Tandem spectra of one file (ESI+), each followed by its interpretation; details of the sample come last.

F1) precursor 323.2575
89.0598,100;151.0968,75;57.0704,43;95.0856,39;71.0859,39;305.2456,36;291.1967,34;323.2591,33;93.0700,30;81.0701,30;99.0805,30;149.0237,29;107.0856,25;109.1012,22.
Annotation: Likely formula C20H34O3 ([M+H]+, ion C20H35O3+). Observed at 279 s.
Assigned peaks: 323.2591 precursor | 109.1012 C8H13+ | 107.0856 C8H11+ | 99.0805 C6H11O+ | 95.0856 C7H11+ | 93.0700 C7H9+ | 81.0701 C6H9+ | 71.0859 C5H11+ | 57.0704 C4H9+

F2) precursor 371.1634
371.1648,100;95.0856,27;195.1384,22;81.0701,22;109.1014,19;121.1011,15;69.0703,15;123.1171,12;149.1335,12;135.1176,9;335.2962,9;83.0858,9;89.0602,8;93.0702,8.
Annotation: Low-mass fragments fit 149.1335 C11H17+, 135.1176 C10H15+, 123.1171 C9H15+, 121.1011 C9H13+, 109.1014 C8H13+, 95.0856 C7H11+, 93.0702 C7H9+, 89.0602 C4H9O2+, 83.0858 C6H11+, 81.0701 C6H9+, 69.0703 C5H9+. Observed at 271 s.

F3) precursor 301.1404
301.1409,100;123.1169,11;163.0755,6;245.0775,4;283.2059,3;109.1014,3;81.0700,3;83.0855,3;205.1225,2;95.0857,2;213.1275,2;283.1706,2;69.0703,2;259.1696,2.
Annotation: Ion formula probably C16H22NaO4+. Observed at 280 s.
Assigned peaks: 301.1409 precursor | 245.0775 C12H14NaO4+ (loss of C4H8) | 213.1275 C15H17O+ (loss of CH5NaO3) | 205.1225 C13H17O2+ (loss of C3H5NaO2) | 163.0755 C10H11O2+ | 123.1169 C9H15+ | 109.1014 C8H13+ | 95.0857 C7H11+ | 83.0855 C6H11+ | 81.0700 C6H9+ | 69.0703 C5H9+

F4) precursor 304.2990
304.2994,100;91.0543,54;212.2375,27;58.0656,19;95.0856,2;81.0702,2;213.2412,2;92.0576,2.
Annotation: [M]+ of C21H38N; a weak lead is Benzododecinium, CCCCCCCCCCCC[N+](C)(C)Cc1ccccc1 or something close to it. Class: Benzene and substituted derivatives. Observed at 261 s.
Assigned peaks: 304.2994 precursor | 212.2375 C14H30N+ (loss of C7H8) | 91.0543 C7H7+ | 58.0656 C3H8N+
Structure candidates for C21H38N [M]+, most likely first: Benzododecinium, CCCCCCCCCCCC[N+](C)(C)Cc1ccccc1, p=0.69 | not listed, p=0.31

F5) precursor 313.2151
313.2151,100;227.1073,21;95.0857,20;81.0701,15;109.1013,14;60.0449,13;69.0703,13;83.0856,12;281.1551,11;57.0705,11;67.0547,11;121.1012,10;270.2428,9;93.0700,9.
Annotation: Ion formula probably C21H29O2+. Observed at 269 s.
Assigned peaks: 313.2151 precursor | 227.1073 C15H15O2+ (loss of C6H14) | 121.1012 C9H13+ | 109.1013 C8H13+ | 95.0857 C7H11+ | 93.0700 C7H9+ | 83.0856 C6H11+ | 81.0701 C6H9+ | 69.0703 C5H9+ | 67.0547 C5H7+ | 57.0705 C4H9+

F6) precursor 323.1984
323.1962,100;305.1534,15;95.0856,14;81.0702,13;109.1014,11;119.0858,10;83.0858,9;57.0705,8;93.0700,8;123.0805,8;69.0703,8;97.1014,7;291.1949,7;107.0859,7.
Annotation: Low-mass fragments fit 119.0858 C9H11+, 109.1014 C8H13+, 107.0859 C8H11+, 97.1014 C7H13+, 95.0856 C7H11+, 93.0700 C7H9+, 83.0858 C6H11+, 81.0702 C6H9+, 69.0703 C5H9+, 57.0705 C4H9+. Observed at 266 s.

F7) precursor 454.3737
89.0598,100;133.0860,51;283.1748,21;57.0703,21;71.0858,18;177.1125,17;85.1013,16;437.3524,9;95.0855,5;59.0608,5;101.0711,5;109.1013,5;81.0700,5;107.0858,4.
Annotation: [M+NH4]+ of C23H48O7; a weak lead is CCCCCCCCCCCOCCOCCOCCOCCOCCOCCO or something close to it. Class: Organooxygen compounds. Observed at 280 s.
Assigned peaks: 283.1748 C12H27O7+ | 177.1125 C8H17O4+ | 133.0860 C6H13O3+ | 109.1013 C8H13+ | 107.0858 C8H11+ | 95.0855 C7H11+ | 89.0598 C4H9O2+ | 85.1013 C6H13+ | 81.0700 C6H9+ | 71.0858 C5H11+ | 57.0703 C4H9+
Structure candidates for C23H48O7 [M+NH4]+, most likely first: CCCCCCCCCCCOCCOCCOCCOCCOCCOCCO, p=0.66 | not listed, p=0.34

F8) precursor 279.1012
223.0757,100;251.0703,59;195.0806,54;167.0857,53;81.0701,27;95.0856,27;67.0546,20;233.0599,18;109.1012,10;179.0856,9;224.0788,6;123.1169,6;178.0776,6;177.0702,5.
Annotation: Likely formula C18H14O3 ([M+H]+, ion C18H15O3+). Observed at 261 s.
Assigned peaks: 251.0703 C16H11O3+ (loss of C2H4) | 233.0599 C16H9O2+ (loss of C2H6O) | 223.0757 C15H11O2+ (loss of C3H4O) | 195.0806 C14H11O+ (loss of C4H4O2) | 179.0856 C14H11+ | 177.0702 C14H9+ | 167.0857 C13H11+ | 81.0701 C6H9+ | 67.0546 C5H7+
Structure candidates for C18H14O3 [M+H]+, most likely first: 2-ethoxy-3-phenylnaphthalene-1,4-dione, CCOC1=C(c2ccccc2)C(=O)c2ccccc2C1=O, p=0.35 | 2-ethoxy-6-phenylnaphthalene-1,4-dione, CCOC1=CC(=O)c2cc(-c3ccccc3)ccc2C1=O, p=0.05 | not listed, p=0.60

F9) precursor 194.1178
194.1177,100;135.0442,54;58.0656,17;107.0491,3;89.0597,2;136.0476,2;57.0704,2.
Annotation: Likely formula C11H16NO2 ([M]+, ion C11H16NO2+). Observed at 271 s.
Assigned peaks: 194.1177 precursor | 135.0442 C8H7O2+ (loss of C3H9N) | 107.0491 C7H7O+ (loss of C4H9NO) | 58.0656 C3H8N+
Structure candidates for C11H16NO2 [M]+, most likely first: (4-carboxyphenyl)methyl-trimethylazanium, C[N+](C)(C)Cc1ccc(C(=O)O)cc1, p=0.57 | (3-carboxyphenyl)methyl-trimethylazanium, C[N+](C)(C)Cc1cccc(C(=O)O)c1, p=0.06 | not listed, p=0.37

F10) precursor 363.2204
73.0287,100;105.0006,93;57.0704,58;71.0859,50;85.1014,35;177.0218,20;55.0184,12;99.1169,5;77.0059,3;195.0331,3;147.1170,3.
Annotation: Ion formula probably C18H35O5S+. Observed at 271 s.
Assigned peaks: 177.0218 C6H9O4S+ | 105.0006 C3H5O2S+ | 99.1169 C7H15+ | 85.1014 C6H13+ | 73.0287 C3H5O2+ | 71.0859 C5H11+ | 57.0704 C4H9+ | 55.0184 C3H3O+
Structure candidates for C18H34O5S [M+H]+, most likely first: CCCCCCCCCCCCOC(=O)CCS(=O)CCC(=O)O (in silico), p=0.17 | not listed, p=0.83

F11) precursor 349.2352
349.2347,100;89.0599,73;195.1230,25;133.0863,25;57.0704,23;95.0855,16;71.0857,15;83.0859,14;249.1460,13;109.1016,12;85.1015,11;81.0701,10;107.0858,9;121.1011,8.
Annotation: Likely formula C19H34O4 ([M+Na]+, ion C19H34NaO4+). Observed at 280 s.
Assigned peaks: 349.2347 precursor | 249.1460 C13H22NaO3+ | 121.1011 C9H13+ | 109.1016 C8H13+ | 107.0858 C8H11+ | 95.0855 C7H11+ | 85.1015 C6H13+ | 83.0859 C6H11+ | 81.0701 C6H9+ | 71.0857 C5H11+ | 57.0704 C4H9+

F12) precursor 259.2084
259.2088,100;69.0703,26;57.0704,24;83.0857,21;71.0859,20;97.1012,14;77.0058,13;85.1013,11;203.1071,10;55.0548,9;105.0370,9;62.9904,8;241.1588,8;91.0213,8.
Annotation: Ion formula probably C15H31OS+. Observed at 263 s.
Assigned peaks: 259.2088 precursor | 105.0370 C4H9OS+ | 97.1012 C7H13+ | 91.0213 C3H7OS+ | 85.1013 C6H13+ | 83.0857 C6H11+ | 77.0058 C2H5OS+ | 71.0859 C5H11+ | 69.0703 C5H9+ | 62.9904 CH3OS+ | 57.0704 C4H9+ | 55.0548 C4H7+
Structure candidates for C15H30OS [M+H]+, most likely first: 1-sulfinylpentadecane, CCCCCCCCCCCCCCC=S=O, p=0.10 | not listed, p=0.90

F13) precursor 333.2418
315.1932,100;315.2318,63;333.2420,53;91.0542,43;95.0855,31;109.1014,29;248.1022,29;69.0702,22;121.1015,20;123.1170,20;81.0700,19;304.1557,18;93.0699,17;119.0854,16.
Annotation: Composition C21H33O3+; not identified further. Observed at 264 s.
Assigned peaks: 333.2420 precursor | 315.2318 C21H31O2+ (loss of H2O) | 123.1170 C9H15+ | 121.1015 C9H13+ | 119.0854 C9H11+ | 109.1014 C8H13+ | 95.0855 C7H11+ | 93.0699 C7H9+ | 91.0542 C7H7+ | 81.0700 C6H9+ | 69.0702 C5H9+
Structure candidates for C21H32O3 [M+H]+, most likely first: 17alpha-hydroxypregnenolone, CC(=O)C1(O)CCC2C3CC=C4CC(O)CCC4(C)C3CCC21C, p=0.10 | Alfaxalone, CC(=O)C1CCC2C3CCC4CC(O)CCC4(C)C3C(=O)CC12C, p=0.09 | oxymetholone, CC12CC(=CO)C(=O)CC1CCC1C2CCC2(C)C1CCC2(C)O, p=0.09 | not listed, p=0.72

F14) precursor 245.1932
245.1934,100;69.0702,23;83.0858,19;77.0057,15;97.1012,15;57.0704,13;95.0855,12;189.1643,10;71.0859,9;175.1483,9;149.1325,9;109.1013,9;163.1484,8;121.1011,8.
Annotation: Likely formula C14H28OS ([M+H]+, ion C14H29OS+). Observed at 259 s.
Assigned peaks: 245.1934 precursor | 163.1484 C12H19+ (loss of C2H10OS) | 149.1325 C11H17+ (loss of C3H12OS) | 121.1011 C9H13+ | 109.1013 C8H13+ | 97.1012 C7H13+ | 95.0855 C7H11+ | 83.0858 C6H11+ | 77.0057 C2H5OS+ | 71.0859 C5H11+ | 69.0702 C5H9+ | 57.0704 C4H9+

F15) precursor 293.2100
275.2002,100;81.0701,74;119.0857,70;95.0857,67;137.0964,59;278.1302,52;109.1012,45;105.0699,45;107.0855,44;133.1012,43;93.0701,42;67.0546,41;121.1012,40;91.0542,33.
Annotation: Ion formula probably C16H30NaO3+. This ion alone may not settle the call. Observed at 263 s.
Assigned peaks: 137.0964 C9H13O+ | 133.1012 C10H13+ | 121.1012 C9H13+ | 119.0857 C9H11+ | 109.1012 C8H13+ | 107.0855 C8H11+ | 105.0699 C8H9+ | 95.0857 C7H11+ | 93.0701 C7H9+ | 91.0542 C7H7+ | 81.0701 C6H9+ | 67.0546 C5H7+

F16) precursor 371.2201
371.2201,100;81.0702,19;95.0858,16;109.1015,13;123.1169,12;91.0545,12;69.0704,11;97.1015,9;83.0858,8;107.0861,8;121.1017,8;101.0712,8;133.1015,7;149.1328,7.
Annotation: Ion formula probably C23H31O4+. A better scan would help confirm this. Observed at 268 s.
Assigned peaks: 371.2201 precursor | 149.1328 C11H17+ | 133.1015 C10H13+ | 123.1169 C9H15+ | 121.1017 C9H13+ | 109.1015 C8H13+ | 107.0861 C8H11+ | 97.1015 C7H13+ | 95.0858 C7H11+ | 91.0545 C7H7+ | 83.0858 C6H11+ | 81.0702 C6H9+ | 69.0704 C5H9+

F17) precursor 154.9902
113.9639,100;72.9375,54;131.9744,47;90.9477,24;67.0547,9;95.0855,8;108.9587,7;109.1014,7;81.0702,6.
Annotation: Reads as inorganic or metal-containing ion. Observed at 264 s.

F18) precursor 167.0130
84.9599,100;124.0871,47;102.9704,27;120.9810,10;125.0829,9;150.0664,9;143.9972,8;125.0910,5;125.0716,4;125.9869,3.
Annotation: Likely calcium adduct ion: CaC5H7N2O2+. Observed at 270 s.

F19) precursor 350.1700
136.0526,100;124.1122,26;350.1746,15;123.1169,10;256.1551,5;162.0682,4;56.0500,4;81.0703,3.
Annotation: Low-mass fragments fit 124.1122 C8H14N+, 123.1169 C9H15+. Ranked ion formulas (unconfirmed): C17H24N3O5+ (94% of fragment height); C13H30NNaO6P+ (90% of fragment height). Observed at 264 s.

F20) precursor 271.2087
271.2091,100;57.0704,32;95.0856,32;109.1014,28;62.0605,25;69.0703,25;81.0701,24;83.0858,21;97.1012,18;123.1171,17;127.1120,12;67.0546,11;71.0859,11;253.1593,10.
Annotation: Likely formula C16H30OS ([M+H]+, ion C16H31OS+). A better scan would help confirm this. Observed at 270 s.
Assigned peaks: 271.2091 precursor | 127.1120 C8H15O+ | 123.1171 C9H15+ | 109.1014 C8H13+ | 97.1012 C7H13+ | 95.0856 C7H11+ | 83.0858 C6H11+ | 81.0701 C6H9+ | 71.0859 C5H11+ | 69.0703 C5H9+ | 67.0546 C5H7+ | 57.0704 C4H9+

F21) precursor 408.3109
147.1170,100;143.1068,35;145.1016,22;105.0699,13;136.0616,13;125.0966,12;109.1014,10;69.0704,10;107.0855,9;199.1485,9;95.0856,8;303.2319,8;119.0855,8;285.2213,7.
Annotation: Likely formula C24H38O4 ([M+NH4]+, ion C24H42NO4+). Observed at 266 s.
Assigned peaks: 303.2319 C20H31O2+ | 199.1485 C15H19+ | 147.1170 C11H15+ | 145.1016 C11H13+ | 143.1068 C8H15O2+ | 125.0966 C8H13O+ | 119.0855 C9H11+ | 109.1014 C8H13+ | 107.0855 C8H11+ | 105.0699 C8H9+ | 95.0856 C7H11+ | 69.0704 C5H9+

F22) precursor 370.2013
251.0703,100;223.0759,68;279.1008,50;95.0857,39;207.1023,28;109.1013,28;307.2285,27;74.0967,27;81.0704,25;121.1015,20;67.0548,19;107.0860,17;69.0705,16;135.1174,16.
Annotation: Ion formula probably C22H28NO4+. A better scan would help confirm this. Observed at 261 s.
Assigned peaks: 223.0759 C15H11O2+ | 207.1023 C12H15O3+ | 135.1174 C10H15+ | 121.1015 C9H13+ | 109.1013 C8H13+ | 107.0860 C8H11+ | 95.0857 C7H11+ | 81.0704 C6H9+ | 69.0705 C5H9+ | 67.0548 C5H7+

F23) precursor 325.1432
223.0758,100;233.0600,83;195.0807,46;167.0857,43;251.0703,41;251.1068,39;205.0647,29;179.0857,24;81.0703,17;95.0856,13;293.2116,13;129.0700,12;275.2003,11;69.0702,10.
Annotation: Likely formula C20H20O4 ([M+H]+, ion C20H21O4+). Observed at 265 s.
Assigned peaks: 251.1068 C17H15O2+ (loss of C3H6O2) | 251.0703 C16H11O3+ (loss of C4H10O) | 223.0758 C15H11O2+ | 205.0647 C15H9O+ | 195.0807 C14H11O+ | 179.0857 C14H11+ | 167.0857 C13H11+ | 129.0700 C10H9+ | 95.0856 C7H11+ | 81.0703 C6H9+ | 69.0702 C5H9+

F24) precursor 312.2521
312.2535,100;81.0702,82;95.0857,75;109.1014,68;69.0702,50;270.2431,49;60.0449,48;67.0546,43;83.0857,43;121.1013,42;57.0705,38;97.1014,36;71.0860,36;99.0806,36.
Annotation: Ion formula probably C18H34NO3+. Observed at 270 s.
Assigned peaks: 312.2535 precursor | 270.2431 C16H32NO2+ (loss of C2H2O) | 121.1013 C9H13+ | 109.1014 C8H13+ | 99.0806 C6H11O+ | 97.1014 C7H13+ | 95.0857 C7H11+ | 83.0857 C6H11+ | 81.0702 C6H9+ | 71.0860 C5H11+ | 69.0702 C5H9+ | 67.0546 C5H7+ | 60.0449 C2H6NO+ | 57.0705 C4H9+

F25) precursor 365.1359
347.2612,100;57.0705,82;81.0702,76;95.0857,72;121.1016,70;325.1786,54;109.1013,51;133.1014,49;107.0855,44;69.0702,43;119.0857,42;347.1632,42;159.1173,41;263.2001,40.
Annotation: Ion formula probably C20H22NaO5+. Observed at 267 s.
Assigned peaks: 159.1173 C12H15+ | 133.1014 C10H13+ | 121.1016 C9H13+ | 119.0857 C9H11+ | 109.1013 C8H13+ | 107.0855 C8H11+ | 95.0857 C7H11+ | 81.0702 C6H9+ | 69.0702 C5H9+ | 57.0705 C4H9+

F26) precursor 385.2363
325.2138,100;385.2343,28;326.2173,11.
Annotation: Ion formula probably C22H34NaO4+. Observed at 265 s.
Assigned peaks: 385.2343 precursor | 325.2138 C20H30NaO2+ (loss of C2H4O2)

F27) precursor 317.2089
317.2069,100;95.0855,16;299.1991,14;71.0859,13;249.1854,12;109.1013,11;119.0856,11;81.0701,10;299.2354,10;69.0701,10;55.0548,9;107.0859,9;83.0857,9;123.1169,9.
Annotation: Losses from the precursor: H2O to 299.1991. Ranked ion formulas (unconfirmed): C18H30NaO3+ (91% of fragment height). Top candidate: [M+Na]+ of C18H30O3. Under C18H30NaO3+: fragments: 299.1991 C18H28NaO2+, 249.1854 C16H25O2+, 123.1169 C9H15+, 119.0856 C9H11+, 109.1013 C8H13+, 107.0859 C8H11+, 95.0855 C7H11+, 83.0857 C6H11+, 81.0701 C6H9+, 71.0859 C5H11+, 69.0701 C5H9+, 55.0548 C4H7+. Observed at 279 s.

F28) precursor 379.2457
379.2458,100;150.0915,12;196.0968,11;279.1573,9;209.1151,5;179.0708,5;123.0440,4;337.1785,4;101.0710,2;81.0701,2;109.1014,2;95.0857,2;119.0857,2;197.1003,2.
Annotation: Composition C22H35O5+; not identified further. A better scan would help confirm this. Observed at 259 s.

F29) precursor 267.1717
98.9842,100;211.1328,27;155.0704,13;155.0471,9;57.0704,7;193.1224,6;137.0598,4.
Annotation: [M+H]+ of C12H27O4P, probably Tributyl phosphate, CCCCOP(=O)(OCCCC)OCCCC. Class: Organic phosphoric acids and derivatives. Observed at 260 s.
Assigned peaks: 155.0471 C4H12O4P+ | 98.9842 H4O4P+ | 57.0704 C4H9+
Structure candidates for C12H27O4P [M+H]+, most likely first: Tributyl phosphate, CCCCOP(=O)(OCCCC)OCCCC, p=0.73 | Triisobutyl phosphate, CC(C)COP(=O)(OCC(C)C)OCC(C)C, p=0.06 | tritert-butyl phosphate, CC(C)(C)OP(=O)(OC(C)(C)C)OC(C)(C)C, p=0.03 | not listed, p=0.18

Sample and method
Source given for the study: environmental samples
MS platform: Q Exactive
Preparation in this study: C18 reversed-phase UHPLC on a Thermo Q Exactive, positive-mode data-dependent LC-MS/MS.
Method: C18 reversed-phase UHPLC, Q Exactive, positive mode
Project: EMP 500 Metabolomics
